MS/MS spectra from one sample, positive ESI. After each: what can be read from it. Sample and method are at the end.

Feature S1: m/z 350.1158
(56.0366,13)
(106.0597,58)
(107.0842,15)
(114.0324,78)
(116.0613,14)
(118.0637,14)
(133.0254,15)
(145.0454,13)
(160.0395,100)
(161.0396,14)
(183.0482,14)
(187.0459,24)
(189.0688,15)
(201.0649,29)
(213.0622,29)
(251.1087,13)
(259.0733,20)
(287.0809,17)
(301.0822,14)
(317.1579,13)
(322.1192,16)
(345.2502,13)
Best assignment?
Tentatively Ampicillin, CC1(C)SC2C(NC(=O)C(N)c3ccccc3)C(=O)N2C1C(=O)O or a related isomer (C16H19N3O4S, [M+H]+). (p = 0.62). Elutes at 4.4 min.
Peak formulas, by exact mass: 322.1192: C15H20N3O3S+ (loss of CO); 259.0733: C10H15N2O4S+ (loss of C6H5N); 251.1087: C14H19O2S+ (loss of C2HN3O2); 201.0649: C11H9N2O2+; 183.0482: C9H11O2S+; 160.0395: C9H6NO2+; 118.0637: C8H8N+; 107.0842: C8H11+
Candidates for C16H19N3O4S [M+H]+, with the chance of each: Ampicillin, CC1(C)SC2C(NC(=O)C(N)c3ccccc3)C(=O)N2C1C(=O)O: 0.62; none of these: 0.38

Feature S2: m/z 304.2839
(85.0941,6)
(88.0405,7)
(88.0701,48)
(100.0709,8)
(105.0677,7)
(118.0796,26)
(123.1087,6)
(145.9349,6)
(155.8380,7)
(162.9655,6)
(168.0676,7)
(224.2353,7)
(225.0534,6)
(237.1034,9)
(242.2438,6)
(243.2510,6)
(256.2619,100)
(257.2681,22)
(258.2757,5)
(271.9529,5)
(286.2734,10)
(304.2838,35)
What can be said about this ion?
Best ion formula, uncertain: C17H38NO3+. (p = 0.80). Elutes at 6.0 min.
Peak formulas, by exact mass: 304.2838: C17H38NO3+ precursor; 286.2734: C17H36NO2+ (loss of H2O); 256.2619: C16H34NO+ (loss of CH4O2); 224.2353: C15H30N+ (loss of C2H8O3)

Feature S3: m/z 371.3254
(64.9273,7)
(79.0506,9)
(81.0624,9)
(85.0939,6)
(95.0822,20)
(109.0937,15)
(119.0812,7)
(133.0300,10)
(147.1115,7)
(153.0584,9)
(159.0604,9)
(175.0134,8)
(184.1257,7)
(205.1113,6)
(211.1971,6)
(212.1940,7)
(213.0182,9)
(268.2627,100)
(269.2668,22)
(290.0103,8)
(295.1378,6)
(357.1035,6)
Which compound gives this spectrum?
Best ion formula, uncertain: C21H43N2O3+. (p = 0.86). Elutes at 6.1 min.
Peak formulas, by exact mass: 268.2627: C17H34NO+; 147.1115: C6H15N2O2+; 119.0812: C4H11N2O2+

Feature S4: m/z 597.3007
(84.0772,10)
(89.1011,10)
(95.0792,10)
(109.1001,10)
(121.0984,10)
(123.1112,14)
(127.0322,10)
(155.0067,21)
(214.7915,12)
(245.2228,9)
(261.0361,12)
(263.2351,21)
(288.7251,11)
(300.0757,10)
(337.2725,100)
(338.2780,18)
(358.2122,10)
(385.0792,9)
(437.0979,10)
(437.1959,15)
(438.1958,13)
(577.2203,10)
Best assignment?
Tentatively the lipid LPI 18:2 (C27H49O12P, [M+H]+). (p = 0.57). Elutes at 6.3 min.
Peak formulas, by exact mass: 337.2725: C21H37O3+; 263.2351: C18H31O+; 261.0361: C6H14O9P+; 109.1001: C8H13+

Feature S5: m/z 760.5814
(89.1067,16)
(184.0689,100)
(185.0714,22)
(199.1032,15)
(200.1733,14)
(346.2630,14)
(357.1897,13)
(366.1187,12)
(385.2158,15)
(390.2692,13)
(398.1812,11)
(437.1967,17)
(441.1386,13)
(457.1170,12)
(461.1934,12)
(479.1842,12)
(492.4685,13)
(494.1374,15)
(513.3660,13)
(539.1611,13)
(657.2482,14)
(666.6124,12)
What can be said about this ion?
Best ion formula, uncertain: C42H83NO8P+. Some main peaks are unassigned, so the spectrum may be mixed. Elutes at 6.3 min.

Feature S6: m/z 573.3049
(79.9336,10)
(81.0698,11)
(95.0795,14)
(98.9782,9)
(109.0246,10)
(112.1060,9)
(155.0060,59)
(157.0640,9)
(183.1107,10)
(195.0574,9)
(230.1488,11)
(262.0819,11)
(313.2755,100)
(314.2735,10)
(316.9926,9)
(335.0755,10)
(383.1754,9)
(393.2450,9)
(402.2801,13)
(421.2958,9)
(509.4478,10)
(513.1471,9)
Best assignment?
Best ion formula, uncertain: C25H50O12P+. This scan alone may not settle the call. Elutes at 6.5 min.

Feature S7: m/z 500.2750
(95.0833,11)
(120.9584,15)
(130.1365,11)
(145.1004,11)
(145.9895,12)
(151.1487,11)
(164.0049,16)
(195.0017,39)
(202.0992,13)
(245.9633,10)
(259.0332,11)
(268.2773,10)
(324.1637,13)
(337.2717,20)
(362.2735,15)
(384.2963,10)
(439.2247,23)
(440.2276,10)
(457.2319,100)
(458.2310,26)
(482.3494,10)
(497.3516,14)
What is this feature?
Probably LPE 18:2, C23H44NO7P, as [M+Na]+. (p = 0.74). Elutes at 6.5 min.
Peak formulas, by exact mass: 457.2319: C21H39NaO7P+ (loss of C2H5N); 259.0332: C8H13NaO6P+; 195.0017: C3H9NaO6P+; 151.1487: C11H19+; 145.1004: C11H13+

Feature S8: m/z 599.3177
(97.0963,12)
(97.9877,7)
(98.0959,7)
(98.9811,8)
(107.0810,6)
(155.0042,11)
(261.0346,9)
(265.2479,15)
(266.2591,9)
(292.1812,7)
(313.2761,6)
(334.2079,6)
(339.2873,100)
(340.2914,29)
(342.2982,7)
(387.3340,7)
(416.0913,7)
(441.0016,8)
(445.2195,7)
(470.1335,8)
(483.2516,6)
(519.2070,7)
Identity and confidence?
Probably LPI 18:1, C27H51O12P, as [M+H]+. (p = 0.74). Elutes at 6.6 min.
Peak formulas, by exact mass: 483.2516: C25H40O7P+; 445.2195: C18H38O10P+; 339.2873: C21H39O3+

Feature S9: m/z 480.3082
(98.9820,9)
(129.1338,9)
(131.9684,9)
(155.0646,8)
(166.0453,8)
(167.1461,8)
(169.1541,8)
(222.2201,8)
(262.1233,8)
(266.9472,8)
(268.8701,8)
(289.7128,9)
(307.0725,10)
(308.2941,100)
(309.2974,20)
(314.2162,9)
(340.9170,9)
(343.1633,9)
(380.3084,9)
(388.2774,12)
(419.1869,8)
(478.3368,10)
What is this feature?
Likely formula C23H46NO7P ([M+H]+, ion C23H47NO7P+). Likely class: Glycerophospholipids. (p = 0.74). Elutes at 6.6 min.
Peak formulas, by exact mass: 308.2941: C20H38NO+; 222.2201: C15H28N+
Candidates for C23H46NO7P [M+H]+, with the chance of each: GP-NAE 18:1, CCCCCCCCC=CCCCCCCCC(=O)NCCOP(=O)(O)OCC(O)CO: 0.36; none of these: 0.64

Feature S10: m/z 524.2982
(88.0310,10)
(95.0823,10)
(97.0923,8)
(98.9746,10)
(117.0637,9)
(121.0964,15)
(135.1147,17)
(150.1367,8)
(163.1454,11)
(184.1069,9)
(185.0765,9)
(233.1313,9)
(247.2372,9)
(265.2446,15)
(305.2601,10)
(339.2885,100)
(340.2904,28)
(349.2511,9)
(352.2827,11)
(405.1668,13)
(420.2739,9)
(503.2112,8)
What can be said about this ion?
Tentatively the lipid LPS 18:1 (C24H46NO9P, [M+H]+). (p = 0.57). Elutes at 6.7 min.
Peak formulas, by exact mass: 420.2739: C24H38NO5+; 352.2827: C21H38NO3+; 349.2511: C18H38O4P+; 339.2885: C21H39O3+

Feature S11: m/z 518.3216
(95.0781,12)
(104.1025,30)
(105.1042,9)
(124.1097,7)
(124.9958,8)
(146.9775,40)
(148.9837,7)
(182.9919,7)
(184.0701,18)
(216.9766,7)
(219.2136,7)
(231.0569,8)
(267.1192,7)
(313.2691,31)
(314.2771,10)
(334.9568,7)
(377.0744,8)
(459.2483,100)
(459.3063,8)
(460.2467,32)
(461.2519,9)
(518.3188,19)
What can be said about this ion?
Tentatively the lipid LPC 16:0 (C24H50NO7P, [M+Na]+). Elutes at 6.8 min.

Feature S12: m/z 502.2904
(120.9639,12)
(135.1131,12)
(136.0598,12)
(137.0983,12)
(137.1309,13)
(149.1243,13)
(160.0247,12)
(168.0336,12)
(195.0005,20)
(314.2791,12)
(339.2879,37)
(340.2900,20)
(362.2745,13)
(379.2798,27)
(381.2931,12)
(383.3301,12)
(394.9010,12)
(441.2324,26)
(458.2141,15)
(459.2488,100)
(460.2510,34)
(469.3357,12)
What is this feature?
Probably LPE 18:1, C23H46NO7P, as [M+Na]+. (p = 0.81). Elutes at 6.8 min.
Peak formulas, by exact mass: 459.2488: C21H41NaO7P+ (loss of C2H5N); 441.2324: C21H39NaO6P+ (loss of C2H7NO); 381.2931: C21H42NaO4+; 379.2798: C21H40NaO4+; 314.2791: C20H37NNa+; 195.0005: C3H9NaO6P+; 136.0598: C4H10NO4+

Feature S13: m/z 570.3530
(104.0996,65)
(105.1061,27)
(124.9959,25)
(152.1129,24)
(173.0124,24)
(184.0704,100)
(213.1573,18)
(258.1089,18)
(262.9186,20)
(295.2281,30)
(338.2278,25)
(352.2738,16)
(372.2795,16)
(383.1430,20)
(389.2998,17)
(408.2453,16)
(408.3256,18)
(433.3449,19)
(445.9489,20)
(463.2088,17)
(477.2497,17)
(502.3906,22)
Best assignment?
Composition C30H53NO7P+; not identified further. This scan alone may not settle the call. Elutes at 6.9 min.

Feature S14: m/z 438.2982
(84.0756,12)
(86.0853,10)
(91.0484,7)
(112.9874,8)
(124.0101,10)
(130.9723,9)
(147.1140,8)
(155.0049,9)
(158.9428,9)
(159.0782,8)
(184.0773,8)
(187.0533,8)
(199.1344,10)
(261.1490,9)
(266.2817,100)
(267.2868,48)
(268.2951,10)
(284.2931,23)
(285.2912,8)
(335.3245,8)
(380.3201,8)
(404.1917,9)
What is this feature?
Best ion formula, uncertain: C21H45NO6P+. (p = 0.59). Elutes at 6.9 min.
Peak formulas, by exact mass: 284.2931: C18H38NO+; 266.2817: C18H36N+
Candidates for C21H44NO6P [M+H]+, with the chance of each: CCCCCCCCCCCCCCCC(O)C(COP(=O)(O)OC)NC(C)=O: 0.12; none of these: 0.88

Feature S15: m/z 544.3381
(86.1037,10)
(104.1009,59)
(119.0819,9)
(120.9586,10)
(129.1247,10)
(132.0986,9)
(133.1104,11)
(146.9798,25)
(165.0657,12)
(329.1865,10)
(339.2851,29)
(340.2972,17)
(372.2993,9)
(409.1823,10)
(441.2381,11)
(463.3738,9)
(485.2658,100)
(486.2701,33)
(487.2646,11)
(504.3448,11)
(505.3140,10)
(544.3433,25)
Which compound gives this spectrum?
Best ion formula, uncertain: C26H52NNaO7P+. (p = 0.57). Elutes at 6.9 min.
Peak formulas, by exact mass: 485.2658: C23H43NaO7P+ (loss of C3H9N); 441.2381: C21H39NaO6P+; 339.2851: C19H40NaO3+

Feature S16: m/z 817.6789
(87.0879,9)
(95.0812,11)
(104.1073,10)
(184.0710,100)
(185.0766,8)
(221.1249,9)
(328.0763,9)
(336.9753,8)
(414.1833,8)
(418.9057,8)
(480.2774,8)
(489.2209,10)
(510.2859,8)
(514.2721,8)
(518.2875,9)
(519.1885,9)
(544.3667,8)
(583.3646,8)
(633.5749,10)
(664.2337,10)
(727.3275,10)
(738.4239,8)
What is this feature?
Probably PC O-38:2, C46H90NO7P, as [M+NH4]+. (p = 0.74). Elutes at 7.0 min.
Peak formulas, by exact mass: 104.1073: C5H14NO+

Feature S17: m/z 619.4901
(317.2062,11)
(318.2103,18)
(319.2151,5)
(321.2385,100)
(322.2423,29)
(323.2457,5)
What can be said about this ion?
Best ion formula, uncertain: C36H68NaO6+. (p = 0.82). Elutes at 7.1 min.
Peak formulas, by exact mass: 317.2062: C18H30NaO3+

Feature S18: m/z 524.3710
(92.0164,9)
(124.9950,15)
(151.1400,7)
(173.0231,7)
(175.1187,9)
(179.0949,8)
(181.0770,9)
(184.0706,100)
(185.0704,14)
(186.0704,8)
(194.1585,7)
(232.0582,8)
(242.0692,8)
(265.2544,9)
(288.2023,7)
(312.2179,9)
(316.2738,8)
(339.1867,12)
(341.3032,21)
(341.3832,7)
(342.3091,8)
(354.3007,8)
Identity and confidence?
Best ion formula, uncertain: C26H55NO7P+. Elutes at 7.3 min.

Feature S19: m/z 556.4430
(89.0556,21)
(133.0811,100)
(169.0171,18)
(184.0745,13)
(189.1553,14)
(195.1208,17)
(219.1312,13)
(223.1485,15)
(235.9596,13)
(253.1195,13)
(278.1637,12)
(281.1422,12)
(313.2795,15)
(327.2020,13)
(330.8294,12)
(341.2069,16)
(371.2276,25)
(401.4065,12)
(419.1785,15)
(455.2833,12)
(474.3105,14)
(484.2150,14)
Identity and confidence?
Likely formula C28H58O9 ([M+NH4]+, ion C28H62NO9+). Some main peaks are unassigned, so the spectrum may be mixed. Elutes at 7.4 min.

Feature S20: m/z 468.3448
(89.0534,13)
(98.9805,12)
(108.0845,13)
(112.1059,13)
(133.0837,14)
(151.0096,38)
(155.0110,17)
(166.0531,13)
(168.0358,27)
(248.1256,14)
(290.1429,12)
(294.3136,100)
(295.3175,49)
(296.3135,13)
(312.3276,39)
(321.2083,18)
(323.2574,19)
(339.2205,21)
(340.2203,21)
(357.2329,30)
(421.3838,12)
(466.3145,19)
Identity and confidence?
Best ion formula, uncertain: C23H51NO6P+. This scan alone may not settle the call. Some main peaks are unassigned, so the spectrum may be mixed. Elutes at 7.6 min.

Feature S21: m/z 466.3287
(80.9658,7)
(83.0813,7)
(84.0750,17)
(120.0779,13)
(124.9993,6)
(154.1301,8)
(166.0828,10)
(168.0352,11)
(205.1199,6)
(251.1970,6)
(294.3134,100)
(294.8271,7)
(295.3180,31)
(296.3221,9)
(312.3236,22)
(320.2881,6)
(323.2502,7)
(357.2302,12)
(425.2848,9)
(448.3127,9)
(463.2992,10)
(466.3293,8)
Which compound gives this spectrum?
Tentatively the lipid LPE O-18:1 (C23H48NO6P, [M+H]+). (p = 0.57). Elutes at 7.6 min.
Peak formulas, by exact mass: 466.3293: C23H49NO6P+ precursor; 312.3236: C20H42NO+; 294.3134: C20H40N+; 205.1199: C13H17O2+; 124.9993: C2H6O4P+

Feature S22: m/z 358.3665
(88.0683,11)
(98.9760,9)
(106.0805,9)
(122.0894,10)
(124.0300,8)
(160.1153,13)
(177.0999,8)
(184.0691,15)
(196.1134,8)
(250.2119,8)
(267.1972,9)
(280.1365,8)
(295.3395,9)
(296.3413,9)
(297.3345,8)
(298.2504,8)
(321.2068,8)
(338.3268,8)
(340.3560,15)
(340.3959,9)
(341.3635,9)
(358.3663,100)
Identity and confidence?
Best ion formula, uncertain: C22H48NO2+. This scan alone may not settle the call. Elutes at 7.7 min.

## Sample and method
Study organism: Homo sapiens
MS platform: maXis
Preparation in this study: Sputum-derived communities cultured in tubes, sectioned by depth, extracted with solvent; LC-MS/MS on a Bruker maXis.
Material: sputum culture section
Study: 3D WinCF Tubes
